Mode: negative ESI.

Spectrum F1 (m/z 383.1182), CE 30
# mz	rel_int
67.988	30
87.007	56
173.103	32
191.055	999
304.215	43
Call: Tentative composition C14H23O12-. A better scan would help confirm this. Estimated probability 0.85. Retention 9.6 min.
Annotated peaks: 191.055 C7H11O6-; 87.007 C3H3O3-

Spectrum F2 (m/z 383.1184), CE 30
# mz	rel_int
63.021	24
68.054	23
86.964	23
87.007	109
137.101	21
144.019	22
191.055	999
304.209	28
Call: Tentative composition C14H23O12-. A better scan would help confirm this. Estimated probability 0.86. Retention 9.9 min.
Annotated peaks: 191.055 C7H11O6-; 87.007 C3H3O3-

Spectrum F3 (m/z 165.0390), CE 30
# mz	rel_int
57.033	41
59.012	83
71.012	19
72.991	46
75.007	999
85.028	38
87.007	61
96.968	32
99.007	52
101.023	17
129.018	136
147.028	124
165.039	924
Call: Likely Xylonic acid, O=C(O)C(O)C(O)C(O)CO (C5H10O6, [M-H]-). Likely class: Organooxygen compounds. Estimated probability 0.78. Retention 9.9 min.
Structure candidates for C5H10O6 [M-H]-, most likely first: Xylonic acid, O=C(O)C(O)C(O)C(O)CO 78%; other 22%
Annotated peaks: 165.039 precursor; 147.028 C5H7O5- (loss of H2O); 129.018 C5H5O4- (loss of 2 H2O); 99.007 C4H3O3- (loss of CH6O3); 87.007 C3H3O3- (loss of C2H6O3); 75.007 C2H3O3- (loss of C3H6O3); 72.991 C2HO3- (loss of C3H8O3); 59.012 C2H3O2- acetate or sugar cross-ring ion; 57.033 C3H5O-

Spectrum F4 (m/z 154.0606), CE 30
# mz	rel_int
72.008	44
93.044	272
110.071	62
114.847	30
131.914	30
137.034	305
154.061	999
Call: Likely histidine, NC(Cc1c[nH]cn1)C(=O)O (C6H9N3O2, [M-H]-). Likely class: Carboxylic acids and derivatives. Estimated probability 0.86. Retention 9.6 min.
Structure candidates for C6H9N3O2 [M-H]-, most likely first: histidine, NC(Cc1c[nH]cn1)C(=O)O 86%; other 14%
Annotated peaks: 154.061 precursor; 137.034 C6H5N2O2- (loss of NH3); 110.071 C5H8N3- (loss of CO2); 93.044 C5H5N2- (loss of CH3NO2); 72.008 C2H2NO2- (loss of C4H6N2)

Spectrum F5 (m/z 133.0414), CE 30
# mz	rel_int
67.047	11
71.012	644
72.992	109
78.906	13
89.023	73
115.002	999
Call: No formula scored well. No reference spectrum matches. The spectrum may be mixed. Retention 10.0 min.

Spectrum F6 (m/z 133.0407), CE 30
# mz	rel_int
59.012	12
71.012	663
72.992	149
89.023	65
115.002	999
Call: No formula scored well. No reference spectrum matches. The spectrum may be mixed. Retention 9.9 min.

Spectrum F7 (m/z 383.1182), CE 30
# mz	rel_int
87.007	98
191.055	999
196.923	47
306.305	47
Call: Tentative composition C14H23O12-. A better scan would help confirm this. Estimated probability 0.85. Retention 10.0 min.
Annotated peaks: 191.055 C7H11O6-; 87.007 C3H3O3-

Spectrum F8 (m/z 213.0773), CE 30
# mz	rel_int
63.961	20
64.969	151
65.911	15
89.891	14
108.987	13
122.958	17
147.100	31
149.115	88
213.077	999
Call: By mass alone: 149.115 C7H17O3-. Ranked ion formulas (unconfirmed): C7H17O5S- (68% of fragment height). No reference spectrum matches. Retention 9.9 min.

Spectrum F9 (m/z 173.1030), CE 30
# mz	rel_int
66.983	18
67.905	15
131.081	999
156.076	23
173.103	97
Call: Tentatively Arginine, NC(N)=NCCCC(N)C(=O)O or a related isomer (C6H14N4O2, [M-H]-). Estimated probability 0.52. Retention 9.7 min.
Structure candidates for C6H14N4O2 [M-H]-, most likely first: Arginine, NC(N)=NCCCC(N)C(=O)O 48%; 5-(diaminomethylideneamino)-2-hydroxypentanamide, N=C(N)NCCCC(O)C(N)=O (in silico) 6%; 3-amino-5-(diaminomethylideneamino)pentanoic acid, N=C(N)NCCC(N)CC(=O)O 4%; other 42%
Annotated peaks: 173.103 precursor; 131.081 C5H11N2O2- (loss of CH2N2)

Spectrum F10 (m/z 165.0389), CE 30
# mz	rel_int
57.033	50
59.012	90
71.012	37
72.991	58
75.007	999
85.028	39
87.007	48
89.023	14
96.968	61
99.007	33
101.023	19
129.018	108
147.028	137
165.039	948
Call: Likely Xylonic acid, O=C(O)C(O)C(O)C(O)CO (C5H10O6, [M-H]-). Likely class: Organooxygen compounds. Estimated probability 0.78. Retention 9.8 min.
Structure candidates for C5H10O6 [M-H]-, most likely first: Xylonic acid, O=C(O)C(O)C(O)C(O)CO 78%; other 22%
Annotated peaks: 165.039 precursor; 147.028 C5H7O5- (loss of H2O); 129.018 C5H5O4- (loss of 2 H2O); 87.007 C3H3O3- (loss of C2H6O3); 75.007 C2H3O3- (loss of C3H6O3); 72.991 C2HO3- (loss of C3H8O3); 59.012 C2H3O2- acetate or sugar cross-ring ion; 57.033 C3H5O-

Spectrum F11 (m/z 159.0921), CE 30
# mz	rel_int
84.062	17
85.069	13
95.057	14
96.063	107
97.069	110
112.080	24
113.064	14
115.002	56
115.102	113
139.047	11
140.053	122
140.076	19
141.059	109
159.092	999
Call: Neutral losses: CO2 to 115.102. No formula scored well. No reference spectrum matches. Retention 9.6 min.

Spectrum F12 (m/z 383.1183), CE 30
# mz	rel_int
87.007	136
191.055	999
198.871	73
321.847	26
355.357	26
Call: Tentative composition C14H23O12-. A better scan would help confirm this. Estimated probability 0.85. Retention 9.8 min.
Annotated peaks: 191.055 C7H11O6-; 87.007 C3H3O3-

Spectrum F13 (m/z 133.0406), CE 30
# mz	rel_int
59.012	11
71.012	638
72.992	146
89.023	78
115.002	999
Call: No formula scored well. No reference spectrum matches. The spectrum may be mixed. Retention 9.9 min.

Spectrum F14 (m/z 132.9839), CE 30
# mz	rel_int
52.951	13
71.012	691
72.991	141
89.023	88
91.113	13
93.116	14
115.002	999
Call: By mass alone: 72.991 C2HO3-, 71.012 C3H3O2-. No formula scored well. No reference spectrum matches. The spectrum may be mixed. Retention 9.9 min.

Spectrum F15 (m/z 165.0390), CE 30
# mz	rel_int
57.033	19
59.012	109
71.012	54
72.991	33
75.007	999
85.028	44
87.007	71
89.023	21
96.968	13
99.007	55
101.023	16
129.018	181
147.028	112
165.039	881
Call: Likely Xylonic acid, O=C(O)C(O)C(O)C(O)CO (C5H10O6, [M-H]-). Likely class: Organooxygen compounds. Estimated probability 0.78. Retention 9.9 min.
Structure candidates for C5H10O6 [M-H]-, most likely first: Xylonic acid, O=C(O)C(O)C(O)C(O)CO 78%; other 22%
Annotated peaks: 165.039 precursor; 147.028 C5H7O5- (loss of H2O); 129.018 C5H5O4- (loss of 2 H2O); 99.007 C4H3O3- (loss of CH6O3); 87.007 C3H3O3- (loss of C2H6O3); 85.028 C4H5O2- (loss of CH4O4); 75.007 C2H3O3- (loss of C3H6O3); 71.012 C3H3O2- (loss of C2H6O4); 59.012 C2H3O2- acetate or sugar cross-ring ion

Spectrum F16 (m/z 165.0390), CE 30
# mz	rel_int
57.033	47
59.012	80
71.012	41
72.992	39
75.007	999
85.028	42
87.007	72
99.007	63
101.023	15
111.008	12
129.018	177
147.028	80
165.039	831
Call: Likely Xylonic acid, O=C(O)C(O)C(O)C(O)CO (C5H10O6, [M-H]-). Likely class: Organooxygen compounds. Estimated probability 0.78. Retention 10.0 min.
Structure candidates for C5H10O6 [M-H]-, most likely first: Xylonic acid, O=C(O)C(O)C(O)C(O)CO 78%; other 22%
Annotated peaks: 165.039 precursor; 147.028 C5H7O5- (loss of H2O); 129.018 C5H5O4- (loss of 2 H2O); 99.007 C4H3O3- (loss of CH6O3); 87.007 C3H3O3- (loss of C2H6O3); 85.028 C4H5O2- (loss of CH4O4); 75.007 C2H3O3- (loss of C3H6O3); 71.012 C3H3O2- (loss of C2H6O4); 59.012 C2H3O2- acetate or sugar cross-ring ion; 57.033 C3H5O-

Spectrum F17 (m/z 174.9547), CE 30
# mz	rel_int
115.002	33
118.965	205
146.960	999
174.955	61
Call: Likely inorganic or metal-containing ion. Estimated probability 0.80. Retention 10.0 min.

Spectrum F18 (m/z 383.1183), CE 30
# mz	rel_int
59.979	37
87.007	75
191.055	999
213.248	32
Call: Tentative composition C14H23O12-. A better scan would help confirm this. Estimated probability 0.86. Retention 9.9 min.
Annotated peaks: 191.055 C7H11O6-; 87.007 C3H3O3-

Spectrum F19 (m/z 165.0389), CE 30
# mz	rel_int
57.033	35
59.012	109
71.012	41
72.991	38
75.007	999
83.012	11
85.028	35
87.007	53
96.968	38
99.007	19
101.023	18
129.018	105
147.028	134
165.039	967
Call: Likely Xylonic acid, O=C(O)C(O)C(O)C(O)CO (C5H10O6, [M-H]-). Likely class: Organooxygen compounds. Estimated probability 0.78. Retention 9.7 min.
Structure candidates for C5H10O6 [M-H]-, most likely first: Xylonic acid, O=C(O)C(O)C(O)C(O)CO 78%; other 22%
Annotated peaks: 165.039 precursor; 147.028 C5H7O5- (loss of H2O); 129.018 C5H5O4- (loss of 2 H2O); 87.007 C3H3O3- (loss of C2H6O3); 75.007 C2H3O3- (loss of C3H6O3); 71.012 C3H3O2- (loss of C2H6O4); 59.012 C2H3O2- acetate or sugar cross-ring ion

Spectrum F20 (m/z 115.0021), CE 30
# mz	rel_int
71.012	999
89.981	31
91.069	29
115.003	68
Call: C4H3O4-; most likely C4H4O4 as [M-H]-. No structure assigned. Estimated probability 0.82. Retention 9.9 min.
Structure candidates for C4H4O4 [M-H]-, most likely first: Fumaric acid, O=C(O)C=CC(=O)O 41%; 3-hydroxy-4-oxobut-2-enoic acid, O=CC(O)=CC(=O)O 3%; other 56%
Annotated peaks: 115.003 precursor; 71.012 C3H3O2- (loss of CO2)

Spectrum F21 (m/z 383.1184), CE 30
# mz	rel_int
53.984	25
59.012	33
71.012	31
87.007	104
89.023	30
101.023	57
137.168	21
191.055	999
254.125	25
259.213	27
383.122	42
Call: Tentative composition C14H23O12-. Estimated probability 0.56. Retention 10.0 min.
Annotated peaks: 191.055 C7H11O6-; 101.023 C4H5O3-; 87.007 C3H3O3-

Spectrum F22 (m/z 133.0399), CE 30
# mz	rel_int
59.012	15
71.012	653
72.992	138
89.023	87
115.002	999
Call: No formula scored well. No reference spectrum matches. The spectrum may be mixed. Retention 9.8 min.

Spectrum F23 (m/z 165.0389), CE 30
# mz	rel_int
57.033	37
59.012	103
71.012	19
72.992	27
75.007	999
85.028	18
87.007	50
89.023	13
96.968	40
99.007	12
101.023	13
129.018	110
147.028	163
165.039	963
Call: Likely Xylonic acid, O=C(O)C(O)C(O)C(O)CO (C5H10O6, [M-H]-). Likely class: Organooxygen compounds. Estimated probability 0.78. Retention 9.6 min.
Structure candidates for C5H10O6 [M-H]-, most likely first: Xylonic acid, O=C(O)C(O)C(O)C(O)CO 78%; other 22%
Annotated peaks: 165.039 precursor; 147.028 C5H7O5- (loss of H2O); 129.018 C5H5O4- (loss of 2 H2O); 87.007 C3H3O3- (loss of C2H6O3); 75.007 C2H3O3- (loss of C3H6O3); 59.012 C2H3O2- acetate or sugar cross-ring ion

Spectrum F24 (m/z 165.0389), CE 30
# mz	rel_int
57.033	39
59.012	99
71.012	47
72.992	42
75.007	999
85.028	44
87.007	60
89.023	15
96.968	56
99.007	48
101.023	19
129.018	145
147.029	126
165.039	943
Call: Likely Xylonic acid, O=C(O)C(O)C(O)C(O)CO (C5H10O6, [M-H]-). Likely class: Organooxygen compounds. Estimated probability 0.78. Retention 9.8 min.
Structure candidates for C5H10O6 [M-H]-, most likely first: Xylonic acid, O=C(O)C(O)C(O)C(O)CO 78%; other 22%
Annotated peaks: 165.039 precursor; 147.029 C5H7O5- (loss of H2O); 129.018 C5H5O4- (loss of 2 H2O); 99.007 C4H3O3- (loss of CH6O3); 87.007 C3H3O3- (loss of C2H6O3); 85.028 C4H5O2- (loss of CH4O4); 75.007 C2H3O3- (loss of C3H6O3); 72.992 C2HO3- (loss of C3H8O3); 71.012 C3H3O2- (loss of C2H6O4); 59.012 C2H3O2- acetate or sugar cross-ring ion

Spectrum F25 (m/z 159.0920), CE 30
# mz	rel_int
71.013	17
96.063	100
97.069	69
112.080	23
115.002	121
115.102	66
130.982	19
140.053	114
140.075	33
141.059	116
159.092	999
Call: Neutral losses: CO2 to 115.102. No formula scored well. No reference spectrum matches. Retention 9.7 min.

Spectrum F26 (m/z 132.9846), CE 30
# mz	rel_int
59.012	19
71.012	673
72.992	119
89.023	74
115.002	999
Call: No formula scored well. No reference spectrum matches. The spectrum may be mixed. Retention 10.1 min.

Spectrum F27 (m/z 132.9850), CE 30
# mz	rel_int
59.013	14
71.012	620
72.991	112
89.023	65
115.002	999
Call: No formula scored well. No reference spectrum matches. The spectrum may be mixed. Retention 9.9 min.

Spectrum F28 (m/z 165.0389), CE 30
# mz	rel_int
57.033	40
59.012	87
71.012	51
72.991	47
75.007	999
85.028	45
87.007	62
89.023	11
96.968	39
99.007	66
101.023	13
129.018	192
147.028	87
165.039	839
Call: Likely Xylonic acid, O=C(O)C(O)C(O)C(O)CO (C5H10O6, [M-H]-). Likely class: Organooxygen compounds. Estimated probability 0.78. Retention 10.0 min.
Structure candidates for C5H10O6 [M-H]-, most likely first: Xylonic acid, O=C(O)C(O)C(O)C(O)CO 78%; other 22%
Annotated peaks: 165.039 precursor; 147.028 C5H7O5- (loss of H2O); 129.018 C5H5O4- (loss of 2 H2O); 99.007 C4H3O3- (loss of CH6O3); 87.007 C3H3O3- (loss of C2H6O3); 85.028 C4H5O2- (loss of CH4O4); 75.007 C2H3O3- (loss of C3H6O3); 72.991 C2HO3- (loss of C3H8O3); 71.012 C3H3O2- (loss of C2H6O4); 59.012 C2H3O2- acetate or sugar cross-ring ion; 57.033 C3H5O-

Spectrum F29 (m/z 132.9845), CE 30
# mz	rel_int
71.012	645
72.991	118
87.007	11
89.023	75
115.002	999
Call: No formula scored well. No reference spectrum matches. The spectrum may be mixed. Retention 9.8 min.

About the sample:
Organism or sample type: Homo sapiens
Instrument: Thermo Q Exactive Plus Orbitrap
Material: jejunum lumen supernatant
Time: time point 5
Method: HILIC, negative mode
Sample: factor: Time point 5
Study: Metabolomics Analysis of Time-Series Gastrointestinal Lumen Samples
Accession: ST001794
